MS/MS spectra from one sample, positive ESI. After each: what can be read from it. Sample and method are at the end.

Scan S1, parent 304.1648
> [72.0806, 79] "C4H10N+"
> [130.0629, 55] "C9H8N+ loss of C7H14N2O3"
> [144.0819, 87]
> [146.0595, 346] "C9H8NO+ loss of C7H14N2O2"
> [147.0618, 39]
> [159.0909, 113] "C10H11N2+ loss of C6H11NO3"
> [188.0696, 999] "C11H10NO2+ loss of C5H12N2O"
> [189.0723, 129]
> [205.0939, 96] "C11H13N2O2+ loss of C5H9NO"
Assignment: Tentatively Val-trp, CC(C)C(N)C(=O)NC(Cc1c[nH]c2ccccc12)C(=O)O or a related isomer (C16H21N3O3, [M+H]+). Likely class: Carboxylic acids and derivatives. Retention time: 2.6 min.
Structure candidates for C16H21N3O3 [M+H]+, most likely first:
  Val-trp, CC(C)C(N)C(=O)NC(Cc1c[nH]c2ccccc12)C(=O)O, p=0.62
  2-(2-aminopentanoylamino)-3-(1H-indol-3-yl)propanoic acid, CCCC(N)C(=O)NC(Cc1c[nH]c2ccccc12)C(=O)O, p=0.07
  tryptophylvaline, CC(C)C(NC(=O)C(N)Cc1c[nH]c2ccccc12)C(=O)O, p=0.04
  not listed, p=0.27

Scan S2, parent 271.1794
> [167.0723, 999]
> [168.0755, 124]
> [182.0954, 915] "C13H12N+ loss of C4H11NO"
> [183.0984, 156]
Assignment: Likely Doxylamine, CN(C)CCOC(C)(c1ccccc1)c1ccccn1 (C17H22N2O, [M+H]+). Likely class: Benzene and substituted derivatives. Retention time: 2.6 min.
Structure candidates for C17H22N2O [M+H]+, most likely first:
  Doxylamine, CN(C)CCOC(C)(c1ccccc1)c1ccccn1, p=0.79
  not listed, p=0.21

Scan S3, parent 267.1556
> [249.1463, 144] "C13H22NaO3+ loss of H2O"
> [250.1482, 27]
> [265.1423, 14]
> [267.1549, 999] "C13H24NaO4+ (precursor)"
Assignment: Tentatively Brassylic acid, O=C(O)CCCCCCCCCCCC(=O)O or a related isomer (C13H24O4, [M+Na]+). Retention time: 3.4 min.
Structure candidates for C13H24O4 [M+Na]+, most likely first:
  Brassylic acid, O=C(O)CCCCCCCCCCCC(=O)O, p=0.41
  7-Megastigmene-3,5,6,9-tetraol, CC(O)C=CC1(O)C(C)(C)CC(O)CC1(C)O, p=0.03
  not listed, p=0.56

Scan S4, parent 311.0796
> [92.0482, 131] "C6H6N+"
> [108.0430, 323] "C6H6NO+"
> [154.0604, 96] "C6H8N3O2+ loss of C6H7NO2S"
> [156.0096, 350] "C6H6NO2S+ loss of C6H9N3O2"
> [156.0755, 999] "C6H10N3O2+ loss of C6H5NO2S"
> [157.0774, 66]
> [173.0577, 88]
> [218.0217, 110] "C6H8N3O4S+ loss of C6H7N"
> [245.1012, 129] "C12H13N4O2+ loss of H2O2S"
> [311.0784, 246] "C12H15N4O4S+ (precursor)"
Assignment: Likely Sulfadimethoxine, COc1cc(NS(=O)(=O)c2ccc(N)cc2)nc(OC)n1 (C12H14N4O4S, [M+H]+). Retention time: 3.9 min.
Structure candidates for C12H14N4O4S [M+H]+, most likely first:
  Sulfadimethoxine, COc1cc(NS(=O)(=O)c2ccc(N)cc2)nc(OC)n1, p=0.79
  sulphamoprine, COc1cc(OC)nc(NS(=O)(=O)c2ccc(N)cc2)n1, p=0.09
  Sulfadoxine, COc1ncnc(NS(=O)(=O)c2ccc(N)cc2)c1OC, p=0.05
  not listed, p=0.07

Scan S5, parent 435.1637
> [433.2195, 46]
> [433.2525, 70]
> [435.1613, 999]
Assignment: Tentative composition C20H28NaO9+. A better scan would help confirm this. Retention time: 4.8 min.

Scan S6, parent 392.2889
> [114.0650, 42] "C4H8N3O+"
> [137.0442, 69]
> [374.2769, 141] "C22H36N3O2+ loss of H2O"
> [392.2913, 999] "C22H38N3O3+ (precursor)"
Assignment: Composition C22H38N3O3+; not identified further. A better scan would help confirm this. Retention time: 5.1 min.
Structure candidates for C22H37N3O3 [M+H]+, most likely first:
  CCCCCC1N=C2NC(CCCCCCCO)CC3CCC(=C1C(=O)O)N23 (in silico), p=0.07
  not listed, p=0.93

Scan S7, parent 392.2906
> [114.0658, 47] "C4H8N3O+"
> [364.2944, 100] "C21H38N3O2+ loss of CO"
> [374.2814, 109] "C22H36N3O2+ loss of H2O"
> [392.2909, 999] "C22H38N3O3+ (precursor)"
Assignment: Tentative composition C22H38N3O3+. Retention time: 5.2 min.

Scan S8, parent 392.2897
> [250.1866, 47] "C14H24N3O+ loss of C8H14O2"
> [364.2970, 88] "C21H38N3O2+ loss of CO"
> [374.2790, 117] "C22H36N3O2+ loss of H2O"
> [392.2899, 999] "C22H38N3O3+ (precursor)"
Assignment: Composition C22H38N3O3+; not identified further. A better scan would help confirm this. Retention time: 5.2 min.

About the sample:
Organism or sample type: Homo sapiens
Acquired on: maXis
Preparation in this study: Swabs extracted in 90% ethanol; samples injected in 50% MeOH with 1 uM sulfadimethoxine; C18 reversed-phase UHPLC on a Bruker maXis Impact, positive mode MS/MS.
Run details: treatment: before probiotic supplement; material: vaginal swab; clinical group: pregnant; method: C18 RP-UHPLC, positive, Bruker maXis Impact
Title: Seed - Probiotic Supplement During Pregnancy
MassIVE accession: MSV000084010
